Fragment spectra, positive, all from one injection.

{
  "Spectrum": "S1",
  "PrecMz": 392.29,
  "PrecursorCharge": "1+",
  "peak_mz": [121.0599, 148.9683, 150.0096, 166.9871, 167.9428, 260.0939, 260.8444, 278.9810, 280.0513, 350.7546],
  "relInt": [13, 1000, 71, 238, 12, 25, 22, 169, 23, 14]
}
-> Likely siloxane background ion. This scan alone may not settle the call. Confidence 0.93. RT 192 s.

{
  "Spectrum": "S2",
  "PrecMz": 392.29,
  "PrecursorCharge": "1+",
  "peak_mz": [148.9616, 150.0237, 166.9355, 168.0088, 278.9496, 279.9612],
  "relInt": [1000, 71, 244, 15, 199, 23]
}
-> Likely siloxane background ion. This scan alone may not settle the call. Confidence 0.93. RT 194 s.

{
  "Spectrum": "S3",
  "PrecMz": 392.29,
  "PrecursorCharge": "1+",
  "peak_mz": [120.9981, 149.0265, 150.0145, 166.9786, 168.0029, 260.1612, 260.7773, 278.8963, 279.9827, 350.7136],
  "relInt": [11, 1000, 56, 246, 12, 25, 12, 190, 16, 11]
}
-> Likely siloxane background ion. This scan alone may not settle the call. Confidence 0.93. RT 195 s.

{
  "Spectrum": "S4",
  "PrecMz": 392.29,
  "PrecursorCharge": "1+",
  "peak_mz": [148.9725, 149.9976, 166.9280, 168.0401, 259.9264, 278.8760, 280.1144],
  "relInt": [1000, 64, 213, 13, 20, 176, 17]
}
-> Likely siloxane background ion. This scan alone may not settle the call. Confidence 0.93. RT 196 s.

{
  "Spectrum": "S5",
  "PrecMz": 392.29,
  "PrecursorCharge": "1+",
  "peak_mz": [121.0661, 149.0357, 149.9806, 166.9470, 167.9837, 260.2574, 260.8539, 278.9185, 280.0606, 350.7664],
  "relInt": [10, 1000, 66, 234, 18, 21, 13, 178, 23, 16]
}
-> Likely siloxane background ion. This scan alone may not settle the call. Confidence 0.93. RT 197 s.

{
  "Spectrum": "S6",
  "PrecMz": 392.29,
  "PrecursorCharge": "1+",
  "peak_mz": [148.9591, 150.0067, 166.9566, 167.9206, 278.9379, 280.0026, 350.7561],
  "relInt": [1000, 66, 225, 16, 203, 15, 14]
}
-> Likely siloxane background ion. This scan alone may not settle the call. Confidence 0.93. RT 198 s.

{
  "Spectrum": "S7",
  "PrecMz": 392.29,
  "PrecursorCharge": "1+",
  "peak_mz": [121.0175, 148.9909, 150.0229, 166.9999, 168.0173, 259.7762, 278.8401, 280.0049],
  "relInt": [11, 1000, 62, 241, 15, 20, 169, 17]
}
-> Likely siloxane background ion. This scan alone may not settle the call. Confidence 0.93. RT 200 s.

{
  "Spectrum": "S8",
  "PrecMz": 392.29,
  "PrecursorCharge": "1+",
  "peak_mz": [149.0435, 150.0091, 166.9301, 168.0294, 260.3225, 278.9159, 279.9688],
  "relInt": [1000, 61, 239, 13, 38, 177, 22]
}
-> Likely siloxane background ion. This scan alone may not settle the call. Confidence 0.93. RT 201 s.

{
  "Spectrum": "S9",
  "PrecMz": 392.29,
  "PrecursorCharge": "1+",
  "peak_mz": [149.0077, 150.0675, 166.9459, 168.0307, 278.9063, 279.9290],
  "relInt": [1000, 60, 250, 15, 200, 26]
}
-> Likely siloxane background ion. This scan alone may not settle the call. Confidence 0.93. RT 202 s.

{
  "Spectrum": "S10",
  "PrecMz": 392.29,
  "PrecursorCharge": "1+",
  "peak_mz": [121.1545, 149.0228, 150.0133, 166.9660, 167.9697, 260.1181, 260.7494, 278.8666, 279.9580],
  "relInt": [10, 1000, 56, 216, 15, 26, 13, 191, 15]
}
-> Likely siloxane background ion. This scan alone may not settle the call. Confidence 0.93. RT 203 s.

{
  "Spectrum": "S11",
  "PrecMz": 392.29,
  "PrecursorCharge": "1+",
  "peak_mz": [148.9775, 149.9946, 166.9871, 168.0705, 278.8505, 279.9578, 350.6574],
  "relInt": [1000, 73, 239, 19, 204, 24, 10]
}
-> Likely siloxane background ion. This scan alone may not settle the call. Confidence 0.93. RT 204 s.

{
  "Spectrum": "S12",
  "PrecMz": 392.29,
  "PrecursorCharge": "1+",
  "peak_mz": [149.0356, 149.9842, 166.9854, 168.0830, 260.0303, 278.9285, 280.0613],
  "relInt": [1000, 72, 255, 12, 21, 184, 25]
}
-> Likely siloxane background ion. This scan alone may not settle the call. Confidence 0.93. RT 207 s.

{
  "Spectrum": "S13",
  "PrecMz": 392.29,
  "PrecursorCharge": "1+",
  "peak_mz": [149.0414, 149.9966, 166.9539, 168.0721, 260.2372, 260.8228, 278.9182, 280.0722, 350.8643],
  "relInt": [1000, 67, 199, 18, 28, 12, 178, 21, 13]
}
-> Likely siloxane background ion. This scan alone may not settle the call. Confidence 0.93. RT 208 s.

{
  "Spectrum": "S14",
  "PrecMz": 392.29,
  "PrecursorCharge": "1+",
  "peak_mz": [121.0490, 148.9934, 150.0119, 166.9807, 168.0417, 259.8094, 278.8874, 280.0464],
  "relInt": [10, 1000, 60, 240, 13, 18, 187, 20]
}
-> Likely siloxane background ion. This scan alone may not settle the call. Confidence 0.93. RT 209 s.

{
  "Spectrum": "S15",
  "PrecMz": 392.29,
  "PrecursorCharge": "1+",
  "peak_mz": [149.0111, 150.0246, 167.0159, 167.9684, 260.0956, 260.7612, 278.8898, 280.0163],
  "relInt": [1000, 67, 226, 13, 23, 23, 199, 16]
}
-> Likely siloxane background ion. This scan alone may not settle the call. Confidence 0.93. RT 210 s.

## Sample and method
Sample origin: Thalassiosira pseudonana
Mass spectrometer: Thermo Scientific LTQ FT Ultra
Study design: The study characterizes dissolved organic matter produced by the diatom Thalassiosira pseudonana using untargeted metabolomics. It profiles both intracellular (endo) and extracellular (exo) metabolites.
Sample metadata: extract: 90:10 water:acetonitrile; method: reverse phase LC, LTQ FT Ultra, ESI positive
Data set: MetaboLights MTBLS144 - GNPS Dissolved organic matter produced by Thalassiosira pseudonana
MassIVE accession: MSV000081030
